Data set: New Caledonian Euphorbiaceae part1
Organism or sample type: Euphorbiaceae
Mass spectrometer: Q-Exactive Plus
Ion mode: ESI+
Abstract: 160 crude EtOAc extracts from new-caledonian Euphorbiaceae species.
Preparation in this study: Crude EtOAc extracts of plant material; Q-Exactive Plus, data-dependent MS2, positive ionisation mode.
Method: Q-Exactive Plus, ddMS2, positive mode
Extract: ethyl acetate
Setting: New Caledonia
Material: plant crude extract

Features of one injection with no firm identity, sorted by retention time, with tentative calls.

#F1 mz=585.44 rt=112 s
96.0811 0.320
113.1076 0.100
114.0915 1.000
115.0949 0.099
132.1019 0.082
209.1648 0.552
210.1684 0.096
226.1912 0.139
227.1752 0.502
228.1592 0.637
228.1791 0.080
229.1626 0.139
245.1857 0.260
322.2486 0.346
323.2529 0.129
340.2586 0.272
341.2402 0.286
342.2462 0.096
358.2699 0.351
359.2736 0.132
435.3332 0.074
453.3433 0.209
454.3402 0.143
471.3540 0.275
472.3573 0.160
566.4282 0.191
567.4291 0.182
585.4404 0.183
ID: Tentatively NCCCCCC(=O)NCCCCCC(=O)NCCCCCC(=O)NCCCCCC(=O)NCCCCCC(=O)O (C30H57N5O6, [M+H]+). The selected precursor is its M+1 isotope peak.

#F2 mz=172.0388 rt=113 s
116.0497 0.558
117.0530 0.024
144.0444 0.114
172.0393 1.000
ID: Fragments with one fitting formula: 116.0497 C8H6N+.

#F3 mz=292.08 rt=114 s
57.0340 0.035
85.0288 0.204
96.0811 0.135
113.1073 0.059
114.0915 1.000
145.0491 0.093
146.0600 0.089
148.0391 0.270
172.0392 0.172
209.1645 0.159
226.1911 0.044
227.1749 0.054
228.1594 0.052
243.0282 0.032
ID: Fragments with one fitting formula: 114.0915 C6H12NO+, 113.1073 C6H13N2+, 96.0811 C6H10N+, 85.0288 C4H5O2+.

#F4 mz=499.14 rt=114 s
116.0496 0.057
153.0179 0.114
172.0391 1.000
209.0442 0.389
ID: Fragments with one fitting formula: 116.0496 C8H6N+.

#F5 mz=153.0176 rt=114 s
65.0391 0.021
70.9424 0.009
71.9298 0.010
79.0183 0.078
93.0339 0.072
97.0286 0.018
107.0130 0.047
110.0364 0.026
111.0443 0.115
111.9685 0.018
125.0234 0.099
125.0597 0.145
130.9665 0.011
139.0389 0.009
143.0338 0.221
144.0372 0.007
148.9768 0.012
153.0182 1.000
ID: Fragments with one fitting formula: 125.0234 C6H5O3+, 97.0286 C5H5O2+, 93.0339 C6H5O+, 79.0183 C5H3O+, 65.0391 C5H5+.

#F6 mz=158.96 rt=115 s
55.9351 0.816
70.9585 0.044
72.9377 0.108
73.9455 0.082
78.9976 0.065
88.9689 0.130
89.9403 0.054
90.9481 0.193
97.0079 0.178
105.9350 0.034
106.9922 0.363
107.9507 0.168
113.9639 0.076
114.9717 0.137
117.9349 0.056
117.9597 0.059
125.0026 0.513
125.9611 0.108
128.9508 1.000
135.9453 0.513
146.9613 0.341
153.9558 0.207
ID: Likely inorganic or metal-containing ion.

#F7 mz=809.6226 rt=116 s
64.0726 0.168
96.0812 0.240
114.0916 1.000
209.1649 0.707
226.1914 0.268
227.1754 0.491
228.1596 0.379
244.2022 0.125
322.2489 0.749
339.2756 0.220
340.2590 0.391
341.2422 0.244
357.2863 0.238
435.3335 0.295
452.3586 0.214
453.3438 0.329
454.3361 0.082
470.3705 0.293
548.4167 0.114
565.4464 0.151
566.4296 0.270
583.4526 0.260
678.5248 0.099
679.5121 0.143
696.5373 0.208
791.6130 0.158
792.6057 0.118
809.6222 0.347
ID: Fragments with one fitting formula: 114.0916 C6H12NO+, 96.0812 C6H10N+.

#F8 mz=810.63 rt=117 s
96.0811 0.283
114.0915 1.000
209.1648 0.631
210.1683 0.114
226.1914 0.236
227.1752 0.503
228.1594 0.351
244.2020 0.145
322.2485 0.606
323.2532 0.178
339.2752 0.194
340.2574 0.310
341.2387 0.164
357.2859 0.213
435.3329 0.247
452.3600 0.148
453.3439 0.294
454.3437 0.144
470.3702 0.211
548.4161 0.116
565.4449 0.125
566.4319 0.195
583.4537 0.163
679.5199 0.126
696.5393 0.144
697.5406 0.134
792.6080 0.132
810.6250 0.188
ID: Fragments with one fitting formula: 114.0915 C6H12NO+, 96.0811 C6H10N+.

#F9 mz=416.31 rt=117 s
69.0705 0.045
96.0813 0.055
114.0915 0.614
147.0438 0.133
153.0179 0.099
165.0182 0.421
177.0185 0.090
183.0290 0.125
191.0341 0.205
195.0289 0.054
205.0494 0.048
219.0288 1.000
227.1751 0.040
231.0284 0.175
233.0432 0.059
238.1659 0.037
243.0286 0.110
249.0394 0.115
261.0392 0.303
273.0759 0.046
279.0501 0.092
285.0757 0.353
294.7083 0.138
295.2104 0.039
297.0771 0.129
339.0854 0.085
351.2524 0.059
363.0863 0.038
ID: Fragments with one fitting formula: 114.0915 C6H12NO+, 96.0813 C6H10N+.

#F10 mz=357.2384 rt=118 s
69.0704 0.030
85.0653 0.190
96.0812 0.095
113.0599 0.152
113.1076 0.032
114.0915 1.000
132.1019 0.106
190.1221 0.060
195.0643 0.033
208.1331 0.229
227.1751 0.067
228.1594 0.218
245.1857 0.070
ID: Fragments with one fitting formula: 132.1019 C6H14NO2+, 114.0915 C6H12NO+, 113.0599 C6H9O2+, 96.0812 C6H10N+, 85.0653 C5H9O+.

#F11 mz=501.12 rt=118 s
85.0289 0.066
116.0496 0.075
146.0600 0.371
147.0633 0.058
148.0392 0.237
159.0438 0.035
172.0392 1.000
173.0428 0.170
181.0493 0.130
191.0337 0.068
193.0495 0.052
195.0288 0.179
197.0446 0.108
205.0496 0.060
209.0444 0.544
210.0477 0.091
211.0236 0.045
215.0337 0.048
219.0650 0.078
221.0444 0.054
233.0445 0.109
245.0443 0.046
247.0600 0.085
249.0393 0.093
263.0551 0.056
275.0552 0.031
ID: Probably not a sample metabolite as such: calcium adduct ion, CaC16H31NO12S+.

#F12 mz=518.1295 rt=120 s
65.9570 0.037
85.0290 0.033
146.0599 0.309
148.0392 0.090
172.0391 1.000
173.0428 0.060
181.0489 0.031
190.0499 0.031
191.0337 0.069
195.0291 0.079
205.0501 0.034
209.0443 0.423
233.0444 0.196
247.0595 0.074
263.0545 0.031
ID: No annotation.

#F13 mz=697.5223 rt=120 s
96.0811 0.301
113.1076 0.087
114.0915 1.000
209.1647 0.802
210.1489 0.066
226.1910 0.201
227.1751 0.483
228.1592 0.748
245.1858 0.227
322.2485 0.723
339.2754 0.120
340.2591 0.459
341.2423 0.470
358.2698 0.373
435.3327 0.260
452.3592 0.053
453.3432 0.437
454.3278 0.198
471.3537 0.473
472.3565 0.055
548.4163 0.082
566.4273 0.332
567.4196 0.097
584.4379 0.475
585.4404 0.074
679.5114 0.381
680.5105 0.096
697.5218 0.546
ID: Fragments with one fitting formula: 114.0915 C6H12NO+, 113.1076 C6H13N2+, 96.0811 C6H10N+.

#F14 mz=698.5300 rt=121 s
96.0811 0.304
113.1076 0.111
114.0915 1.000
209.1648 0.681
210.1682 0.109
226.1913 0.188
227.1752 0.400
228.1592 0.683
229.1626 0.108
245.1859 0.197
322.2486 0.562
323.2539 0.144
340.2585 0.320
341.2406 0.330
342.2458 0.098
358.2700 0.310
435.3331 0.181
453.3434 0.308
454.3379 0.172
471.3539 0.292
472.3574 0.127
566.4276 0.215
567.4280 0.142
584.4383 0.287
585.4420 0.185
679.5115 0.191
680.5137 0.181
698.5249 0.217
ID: Fragments with one fitting formula: 114.0915 C6H12NO+, 113.1076 C6H13N2+, 96.0811 C6H10N+.

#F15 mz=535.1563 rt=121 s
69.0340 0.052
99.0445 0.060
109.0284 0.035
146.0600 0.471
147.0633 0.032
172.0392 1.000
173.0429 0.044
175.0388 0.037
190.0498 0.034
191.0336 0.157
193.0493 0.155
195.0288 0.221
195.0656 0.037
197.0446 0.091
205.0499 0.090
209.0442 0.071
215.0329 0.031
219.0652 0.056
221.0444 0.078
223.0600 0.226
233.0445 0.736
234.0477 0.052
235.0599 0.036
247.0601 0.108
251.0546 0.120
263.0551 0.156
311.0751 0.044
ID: Fragments with one fitting formula: 99.0445 C5H7O2+, 69.0340 C4H5O+.

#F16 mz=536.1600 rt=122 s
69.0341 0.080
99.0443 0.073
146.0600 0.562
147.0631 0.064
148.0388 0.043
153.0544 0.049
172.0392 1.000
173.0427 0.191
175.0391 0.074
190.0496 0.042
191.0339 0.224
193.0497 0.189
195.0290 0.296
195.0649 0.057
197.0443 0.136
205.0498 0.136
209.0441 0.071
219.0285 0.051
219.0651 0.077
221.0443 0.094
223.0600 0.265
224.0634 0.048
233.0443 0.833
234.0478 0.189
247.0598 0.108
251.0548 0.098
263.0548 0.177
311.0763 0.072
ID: Fragments with one fitting formula: 99.0443 C5H7O2+, 69.0341 C4H5O+.

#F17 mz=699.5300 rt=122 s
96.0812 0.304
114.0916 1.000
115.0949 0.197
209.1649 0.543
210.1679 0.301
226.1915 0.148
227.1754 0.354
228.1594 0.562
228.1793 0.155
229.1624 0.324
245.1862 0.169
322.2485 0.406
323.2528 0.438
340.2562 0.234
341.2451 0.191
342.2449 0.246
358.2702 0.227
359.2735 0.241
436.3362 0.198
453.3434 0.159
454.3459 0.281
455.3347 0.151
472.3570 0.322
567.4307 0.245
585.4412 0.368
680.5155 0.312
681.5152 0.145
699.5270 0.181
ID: Tentative composition C36H69N6O7+. The selected precursor is its M+2 isotope peak.

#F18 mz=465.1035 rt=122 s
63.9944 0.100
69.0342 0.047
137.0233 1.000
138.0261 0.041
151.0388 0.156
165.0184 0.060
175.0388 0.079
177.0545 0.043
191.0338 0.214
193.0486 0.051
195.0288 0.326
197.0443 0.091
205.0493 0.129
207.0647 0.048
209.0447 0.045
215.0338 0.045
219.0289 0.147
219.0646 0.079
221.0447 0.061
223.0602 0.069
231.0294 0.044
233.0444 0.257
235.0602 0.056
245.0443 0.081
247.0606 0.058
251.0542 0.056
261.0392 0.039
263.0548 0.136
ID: Unassigned.

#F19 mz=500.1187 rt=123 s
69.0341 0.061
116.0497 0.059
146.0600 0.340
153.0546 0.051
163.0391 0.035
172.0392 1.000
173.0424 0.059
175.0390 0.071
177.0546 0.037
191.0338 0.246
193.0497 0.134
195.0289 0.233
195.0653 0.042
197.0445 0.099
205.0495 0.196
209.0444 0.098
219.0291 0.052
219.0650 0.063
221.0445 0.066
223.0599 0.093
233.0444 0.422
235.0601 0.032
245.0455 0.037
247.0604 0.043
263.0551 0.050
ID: Fragments with one fitting formula: 153.0546 C8H9O3+, 116.0497 C8H6N+, 69.0341 C4H5O+.
